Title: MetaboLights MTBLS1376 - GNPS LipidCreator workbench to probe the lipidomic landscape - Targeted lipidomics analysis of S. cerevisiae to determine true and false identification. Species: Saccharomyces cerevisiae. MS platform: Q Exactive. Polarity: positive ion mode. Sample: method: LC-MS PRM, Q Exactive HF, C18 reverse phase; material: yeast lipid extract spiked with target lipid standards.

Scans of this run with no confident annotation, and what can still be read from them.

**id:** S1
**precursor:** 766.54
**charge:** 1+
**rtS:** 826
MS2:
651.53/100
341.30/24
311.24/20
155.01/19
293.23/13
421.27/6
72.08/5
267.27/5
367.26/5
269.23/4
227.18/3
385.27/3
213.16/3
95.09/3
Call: Ion formula probably C43H77NO8P+. Class: Glycerophospholipids. A better scan would help confirm this. Confidence 0.88.

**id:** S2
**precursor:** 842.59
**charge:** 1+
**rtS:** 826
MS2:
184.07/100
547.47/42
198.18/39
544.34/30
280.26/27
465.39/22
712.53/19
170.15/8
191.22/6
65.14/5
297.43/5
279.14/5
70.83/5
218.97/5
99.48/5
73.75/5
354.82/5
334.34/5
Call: Ion formula probably C46H85NO10P+. A better scan would help confirm this. Confidence 0.69.

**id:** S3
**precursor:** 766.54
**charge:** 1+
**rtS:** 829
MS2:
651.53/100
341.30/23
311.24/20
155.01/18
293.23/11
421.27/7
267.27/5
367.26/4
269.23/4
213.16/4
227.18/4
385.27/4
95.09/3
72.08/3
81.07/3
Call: Ion formula probably C43H77NO8P+. Class: Glycerophospholipids. A better scan would help confirm this. Confidence 0.88.

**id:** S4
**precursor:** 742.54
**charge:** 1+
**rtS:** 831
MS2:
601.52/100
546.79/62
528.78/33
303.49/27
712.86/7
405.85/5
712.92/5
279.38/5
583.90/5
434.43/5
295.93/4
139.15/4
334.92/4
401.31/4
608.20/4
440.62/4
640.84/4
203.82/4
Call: Ion formula probably C41H77NO8P+. A better scan would help confirm this.

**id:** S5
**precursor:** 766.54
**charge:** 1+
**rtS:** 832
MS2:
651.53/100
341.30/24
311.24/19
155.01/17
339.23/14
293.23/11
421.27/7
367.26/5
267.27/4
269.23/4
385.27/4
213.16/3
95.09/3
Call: Ion formula probably C43H77NO8P+. Class: Glycerophospholipids. A better scan would help confirm this. Confidence 0.88.

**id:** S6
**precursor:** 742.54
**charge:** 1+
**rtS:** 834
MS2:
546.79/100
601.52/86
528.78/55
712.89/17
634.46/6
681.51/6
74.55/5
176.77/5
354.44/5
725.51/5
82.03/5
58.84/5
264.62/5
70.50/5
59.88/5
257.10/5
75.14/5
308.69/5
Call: Ion formula probably C41H77NO8P+. A better scan would help confirm this.

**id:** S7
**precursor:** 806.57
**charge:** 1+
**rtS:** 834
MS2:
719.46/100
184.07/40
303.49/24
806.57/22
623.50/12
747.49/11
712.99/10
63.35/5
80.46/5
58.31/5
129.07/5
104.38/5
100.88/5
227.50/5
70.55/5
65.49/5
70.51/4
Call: Ion formula probably C46H81NO8P+. A better scan would help confirm this.

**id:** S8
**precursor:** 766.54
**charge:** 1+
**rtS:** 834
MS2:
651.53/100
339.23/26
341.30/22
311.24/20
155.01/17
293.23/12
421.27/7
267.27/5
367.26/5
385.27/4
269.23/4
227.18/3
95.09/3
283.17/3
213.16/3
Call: Ion formula probably C43H77NO8P+. Class: Glycerophospholipids. A better scan would help confirm this. Confidence 0.88.

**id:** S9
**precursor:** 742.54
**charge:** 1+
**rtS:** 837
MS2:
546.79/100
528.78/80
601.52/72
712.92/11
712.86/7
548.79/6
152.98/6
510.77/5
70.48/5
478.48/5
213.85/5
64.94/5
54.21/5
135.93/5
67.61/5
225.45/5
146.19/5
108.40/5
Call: Ion formula probably C41H77NO8P+. A better scan would help confirm this.

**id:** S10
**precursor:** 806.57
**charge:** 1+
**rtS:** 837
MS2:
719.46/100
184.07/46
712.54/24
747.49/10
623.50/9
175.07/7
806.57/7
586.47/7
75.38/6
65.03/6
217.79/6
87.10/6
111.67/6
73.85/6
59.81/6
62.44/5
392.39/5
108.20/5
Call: Ion formula C46H81NO8P+; adduct and structure open. A better scan would help confirm this.

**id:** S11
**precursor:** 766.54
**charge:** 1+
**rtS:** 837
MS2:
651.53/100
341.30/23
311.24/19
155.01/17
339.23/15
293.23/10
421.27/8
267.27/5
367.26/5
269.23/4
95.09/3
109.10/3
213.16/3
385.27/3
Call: Ion formula probably C43H77NO8P+. Class: Glycerophospholipids. A better scan would help confirm this. Confidence 0.88.

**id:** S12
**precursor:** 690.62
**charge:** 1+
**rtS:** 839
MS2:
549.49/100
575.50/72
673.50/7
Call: Reads as inorganic or metal-containing ion. A better scan would help confirm this. Confidence 0.78.

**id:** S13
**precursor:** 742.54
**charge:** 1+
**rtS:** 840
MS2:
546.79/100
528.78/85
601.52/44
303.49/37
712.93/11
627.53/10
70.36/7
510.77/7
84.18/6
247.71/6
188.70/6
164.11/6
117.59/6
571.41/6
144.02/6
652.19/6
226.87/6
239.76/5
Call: Ion formula probably C41H77NO8P+. A better scan would help confirm this.

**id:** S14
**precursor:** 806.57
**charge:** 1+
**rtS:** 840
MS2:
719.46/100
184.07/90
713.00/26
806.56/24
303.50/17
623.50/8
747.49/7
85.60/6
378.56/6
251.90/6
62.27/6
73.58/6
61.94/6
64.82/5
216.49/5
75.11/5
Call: Ion formula C46H81NO8P+; adduct and structure open. A better scan would help confirm this.

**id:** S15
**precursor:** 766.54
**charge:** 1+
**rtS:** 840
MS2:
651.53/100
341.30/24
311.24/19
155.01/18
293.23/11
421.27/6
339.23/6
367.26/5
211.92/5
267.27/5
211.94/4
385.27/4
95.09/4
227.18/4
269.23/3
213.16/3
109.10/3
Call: Ion formula probably C43H77NO8P+. Class: Glycerophospholipids. A better scan would help confirm this. Confidence 0.88.

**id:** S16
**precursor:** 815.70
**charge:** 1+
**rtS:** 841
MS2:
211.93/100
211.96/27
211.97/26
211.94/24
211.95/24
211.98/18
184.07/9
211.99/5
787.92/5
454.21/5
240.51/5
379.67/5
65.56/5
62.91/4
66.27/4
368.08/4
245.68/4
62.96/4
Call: Ion formula C47H96N2O6P+; adduct and structure open. A better scan would help confirm this.

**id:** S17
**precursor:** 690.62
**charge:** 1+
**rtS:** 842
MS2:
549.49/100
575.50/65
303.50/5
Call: Reads as inorganic or metal-containing ion. A better scan would help confirm this. Confidence 0.78.

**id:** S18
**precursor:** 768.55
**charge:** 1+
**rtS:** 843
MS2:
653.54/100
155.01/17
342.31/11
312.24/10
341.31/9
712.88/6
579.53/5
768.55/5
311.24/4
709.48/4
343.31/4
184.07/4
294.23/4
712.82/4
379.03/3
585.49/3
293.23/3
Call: Ion formula C43H79NO8P+; adduct and structure open. A better scan would help confirm this.

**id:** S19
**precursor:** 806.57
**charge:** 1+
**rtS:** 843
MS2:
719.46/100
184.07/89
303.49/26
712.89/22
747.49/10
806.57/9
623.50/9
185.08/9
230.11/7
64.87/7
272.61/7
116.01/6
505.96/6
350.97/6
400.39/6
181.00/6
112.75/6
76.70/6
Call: Ion formula C46H81NO8P+; adduct and structure open. A better scan would help confirm this.

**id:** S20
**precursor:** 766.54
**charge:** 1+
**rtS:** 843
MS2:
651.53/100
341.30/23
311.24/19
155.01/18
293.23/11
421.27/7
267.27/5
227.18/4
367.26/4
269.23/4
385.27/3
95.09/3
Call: Ion formula probably C43H77NO8P+. Class: Glycerophospholipids. A better scan would help confirm this. Confidence 0.88.

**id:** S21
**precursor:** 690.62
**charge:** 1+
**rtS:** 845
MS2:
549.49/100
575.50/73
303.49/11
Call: Reads as inorganic or metal-containing ion. A better scan would help confirm this. Confidence 0.78.

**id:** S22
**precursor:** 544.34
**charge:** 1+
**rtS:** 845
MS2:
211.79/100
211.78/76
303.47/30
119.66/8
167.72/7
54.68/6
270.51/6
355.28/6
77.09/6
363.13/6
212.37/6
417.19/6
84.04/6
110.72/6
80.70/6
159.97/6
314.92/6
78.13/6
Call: Ion formula probably C28H51NO7P+. A better scan would help confirm this.

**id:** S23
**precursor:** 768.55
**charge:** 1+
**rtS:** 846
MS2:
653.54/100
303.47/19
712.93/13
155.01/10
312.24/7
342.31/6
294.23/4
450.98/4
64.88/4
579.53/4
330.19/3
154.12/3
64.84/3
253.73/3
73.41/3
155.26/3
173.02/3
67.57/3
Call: Ion formula C43H79NO8P+; adduct and structure open. A better scan would help confirm this.

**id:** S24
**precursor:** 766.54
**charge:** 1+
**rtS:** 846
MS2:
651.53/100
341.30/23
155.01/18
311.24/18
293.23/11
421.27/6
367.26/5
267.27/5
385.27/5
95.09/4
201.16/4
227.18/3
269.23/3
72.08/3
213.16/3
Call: Ion formula probably C43H77NO8P+. Class: Glycerophospholipids. A better scan would help confirm this. Confidence 0.88.

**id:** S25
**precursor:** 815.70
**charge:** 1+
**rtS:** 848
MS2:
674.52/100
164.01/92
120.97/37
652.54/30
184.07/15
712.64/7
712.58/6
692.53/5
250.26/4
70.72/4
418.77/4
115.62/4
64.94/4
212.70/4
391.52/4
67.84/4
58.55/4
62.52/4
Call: Ion formula C47H96N2O6P+; adduct and structure open. A better scan would help confirm this.
